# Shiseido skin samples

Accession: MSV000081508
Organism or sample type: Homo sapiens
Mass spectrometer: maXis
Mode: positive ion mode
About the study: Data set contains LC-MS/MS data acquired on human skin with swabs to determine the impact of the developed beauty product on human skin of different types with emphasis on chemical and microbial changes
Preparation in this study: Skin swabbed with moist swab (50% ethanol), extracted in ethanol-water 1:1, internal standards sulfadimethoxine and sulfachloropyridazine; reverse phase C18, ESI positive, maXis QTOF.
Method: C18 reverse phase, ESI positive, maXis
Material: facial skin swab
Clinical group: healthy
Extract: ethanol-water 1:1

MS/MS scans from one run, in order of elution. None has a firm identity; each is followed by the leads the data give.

{"SpectrumId": 1, "RtS": 187, "Pepmass": 679.4174, "peaks": [[89.0628, 16], [133.0863, 45, "C6H13O3+ from *CCOCCOCCO"], [177.1111, 37, "C8H17O4+ from *CCOCCOCCOCCO"], [178.1133, 4], [221.1403, 7, "C10H21O5+ from *CCOCCOCCOCCOCCO"], [223.1542, 6, "C10H23O5+ from *CCOCCOCCOCCOCCO"], [239.1475, 6, "C10H23O6+ from *OCCOCCOCCOCCOCCO"], [266.1662, 6], [301.9306, 5], [310.1937, 5], [327.1985, 6], [353.2278, 11, "C27H29+"], [397.2380, 12], [441.2649, 8, "C20H41O10+ from *CCOCCOCCOCCOCCOCCOCCOCCOCCOCCO"], [460.8638, 6], [485.3023, 8], [487.3128, 7, "C22H47O11+ from *CCOCCOCCOCCOCCOCCOCCOCCOCCOCCOCCO"], [506.0909, 6], [530.7714, 5], [533.4867, 5], [547.3002, 5, "C23H47O14+"], [551.7292, 5], [564.7777, 5], [625.3486, 5], [637.3885, 5], [657.0635, 6], [677.3737, 5], [679.4147, 100, "precursor"]]}
-> [M+H]+ of C30H62O16, probably HO-PEG15-OH, OCCOCCOCCOCCOCCOCCOCCOCCOCCOCCOCCOCCOCCOCCOCCO. A better scan would help confirm this. (p = 0.77).
Candidates for C30H62O16 [M+H]+, with the chance of each: HO-PEG15-OH, OCCOCCOCCOCCOCCOCCOCCOCCOCCOCCOCCOCCOCCOCCOCCO (0.77) | other (0.23)

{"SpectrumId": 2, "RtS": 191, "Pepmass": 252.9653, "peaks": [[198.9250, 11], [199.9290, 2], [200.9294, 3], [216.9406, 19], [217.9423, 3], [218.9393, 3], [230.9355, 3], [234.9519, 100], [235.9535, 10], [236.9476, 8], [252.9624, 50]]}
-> Likely inorganic or metal-containing ion. (p = 0.80)

{"SpectrumId": 3, "RtS": 245, "Pepmass": 244.1940, "peaks": [[198.1877, 18, "C12H24NO+"], [199.1788, 6], [202.1224, 11], [226.1798, 100, "C13H24NO2+"], [226.2133, 26], [226.2502, 16], [227.1940, 11], [227.8439, 16], [239.9336, 18], [240.8256, 13]]}
-> Ion C13H26NO3+, likely [M+H]+ of C13H25NO3; structure open. A better scan would help confirm this. (p = 0.88)

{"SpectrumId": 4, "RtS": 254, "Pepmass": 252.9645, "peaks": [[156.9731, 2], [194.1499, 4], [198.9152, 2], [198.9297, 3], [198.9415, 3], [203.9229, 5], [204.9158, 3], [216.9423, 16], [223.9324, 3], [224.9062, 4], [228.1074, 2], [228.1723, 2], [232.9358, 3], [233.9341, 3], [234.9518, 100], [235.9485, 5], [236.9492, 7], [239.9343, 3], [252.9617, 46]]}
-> Likely inorganic or metal-containing ion. (p = 0.80)

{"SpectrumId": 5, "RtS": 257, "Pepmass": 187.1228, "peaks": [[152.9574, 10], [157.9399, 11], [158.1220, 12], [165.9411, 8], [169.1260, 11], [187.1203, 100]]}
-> Tentative composition C10H16N2Na+. Another ion of the same compound would help confirm this.

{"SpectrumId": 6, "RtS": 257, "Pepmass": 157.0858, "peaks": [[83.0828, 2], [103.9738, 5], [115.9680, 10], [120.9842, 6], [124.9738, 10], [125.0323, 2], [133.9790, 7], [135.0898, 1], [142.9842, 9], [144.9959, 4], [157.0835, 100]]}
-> Likely inorganic or metal-containing ion. A better scan would help confirm this. (p = 0.54)

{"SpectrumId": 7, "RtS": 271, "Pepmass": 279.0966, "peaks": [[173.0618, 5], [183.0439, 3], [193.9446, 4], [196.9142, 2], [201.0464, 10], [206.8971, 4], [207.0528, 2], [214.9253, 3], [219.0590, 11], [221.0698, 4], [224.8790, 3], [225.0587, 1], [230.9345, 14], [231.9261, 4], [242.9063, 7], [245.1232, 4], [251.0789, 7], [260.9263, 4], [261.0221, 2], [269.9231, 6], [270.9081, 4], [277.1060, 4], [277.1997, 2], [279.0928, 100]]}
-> Tentative composition C18H16OP+. A better scan would help confirm this.

{"SpectrumId": 8, "RtS": 291, "Pepmass": 316.2876, "peaks": [[93.0603, 9], [123.1195, 7], [134.1001, 10], [149.0572, 7], [175.1135, 10], [184.2062, 6, "C12H26N+"], [195.0950, 6], [196.2060, 8, "C13H26N+"], [197.1912, 9, "C13H25O+"], [207.0743, 9], [218.1957, 6], [221.9225, 9], [247.0907, 7], [250.2516, 21, "C17H32N+"], [251.2569, 8], [260.2397, 13], [262.9324, 6], [278.2484, 10], [278.9047, 8], [280.2619, 100, "C18H34NO+"], [281.2634, 17], [283.9254, 9], [296.9054, 9], [298.2763, 28, "C18H36NO2+"], [300.0960, 6], [308.9080, 7], [314.1883, 20], [316.2884, 22, "precursor"]]}
-> Tentative composition C18H38NO3+. (p = 0.57)

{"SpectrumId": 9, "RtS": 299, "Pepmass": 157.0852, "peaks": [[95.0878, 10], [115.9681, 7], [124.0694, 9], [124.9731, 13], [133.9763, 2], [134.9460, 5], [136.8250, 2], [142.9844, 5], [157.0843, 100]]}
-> Likely inorganic or metal-containing ion. A better scan would help confirm this. (p = 0.66)

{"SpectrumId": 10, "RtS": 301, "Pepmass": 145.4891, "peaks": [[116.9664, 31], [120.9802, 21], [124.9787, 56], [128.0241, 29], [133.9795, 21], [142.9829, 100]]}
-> Likely inorganic or metal-containing ion. A better scan would help confirm this. (p = 0.70)

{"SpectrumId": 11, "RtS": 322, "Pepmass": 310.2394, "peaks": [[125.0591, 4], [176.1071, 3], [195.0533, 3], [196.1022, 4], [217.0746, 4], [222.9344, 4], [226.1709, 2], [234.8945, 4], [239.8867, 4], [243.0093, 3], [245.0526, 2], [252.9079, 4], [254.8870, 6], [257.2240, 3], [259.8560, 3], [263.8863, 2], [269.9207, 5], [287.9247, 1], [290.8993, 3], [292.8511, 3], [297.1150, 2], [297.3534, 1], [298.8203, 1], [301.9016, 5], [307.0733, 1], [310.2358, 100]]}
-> The ion is C16H33NNaO3+. Another ion of the same compound would help confirm this.

{"SpectrumId": 12, "RtS": 323, "Pepmass": 332.2829, "peaks": [[149.0623, 2], [150.1132, 4, "C6H16NO3+"], [188.0862, 2], [226.2163, 100, "C14H28NO+"], [227.2225, 13], [251.9091, 2], [332.2783, 23, "precursor"]]}
-> Tentatively N-[2-[2-(2-hydroxyethoxy)ethoxy]ethyl]dodecanamide, CCCCCCCCCCCC(=O)NCCOCCOCCO or a related isomer (C18H37NO4, [M+H]+). A better scan would help confirm this. (p = 0.67).
Candidates for C18H37NO4 [M+H]+, with the chance of each: N-[2-[2-(2-hydroxyethoxy)ethoxy]ethyl]dodecanamide, CCCCCCCCCCCC(=O)NCCOCCOCCO (0.67) | other (0.33)

{"SpectrumId": 13, "RtS": 350, "Pepmass": 399.3624, "peaks": [[296.2948, 100, "C19H38NO+"], [297.2987, 21], [399.3568, 17, "precursor"]]}
-> [M+H]+ of C23H46N2O3; probably pendecamaine, CCCCCCCCCCCCCCCC(=O)NCCC[N+](C)(C)CC(=O)[O-] or a near isomer. Class: Carboxylic acids and derivatives. (p = 0.80).
Candidates for C23H46N2O3 [M+H]+, with the chance of each: pendecamaine, CCCCCCCCCCCCCCCC(=O)NCCC[N+](C)(C)CC(=O)[O-] (0.80) | other (0.20)

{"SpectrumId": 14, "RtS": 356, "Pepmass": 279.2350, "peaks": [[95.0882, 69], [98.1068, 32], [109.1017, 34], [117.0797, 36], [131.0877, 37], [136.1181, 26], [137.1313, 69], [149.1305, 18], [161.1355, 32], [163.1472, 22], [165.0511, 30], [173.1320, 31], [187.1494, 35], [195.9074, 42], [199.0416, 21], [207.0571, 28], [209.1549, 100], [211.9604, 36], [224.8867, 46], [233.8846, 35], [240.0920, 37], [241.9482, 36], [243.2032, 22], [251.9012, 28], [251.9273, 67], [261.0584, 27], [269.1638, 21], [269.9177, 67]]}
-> Tentative composition C18H31O2+. A better scan would help confirm this. Much of the strong signal is not assigned to this ion.

{"SpectrumId": 15, "RtS": 360, "Pepmass": 425.3772, "peaks": [[89.0848, 3], [103.0759, 4, "C5H11O2+"], [223.1356, 2], [259.2237, 2], [322.3103, 100, "C21H40NO+"], [322.3665, 2], [323.3126, 24], [324.3098, 3], [324.3340, 3], [360.8650, 2], [381.7301, 2], [425.3710, 28, "precursor"]]}
-> Tentatively CCCCCCCCC=CCCCCCCCC(=O)NCCC[N+](C)(C)CC(=O)[O-] or a related isomer (C25H48N2O3, [M+H]+). (p = 0.66).
Candidates for C25H48N2O3 [M+H]+, with the chance of each: CCCCCCCCC=CCCCCCCCC(=O)NCCC[N+](C)(C)CC(=O)[O-] (0.66) | other (0.34)
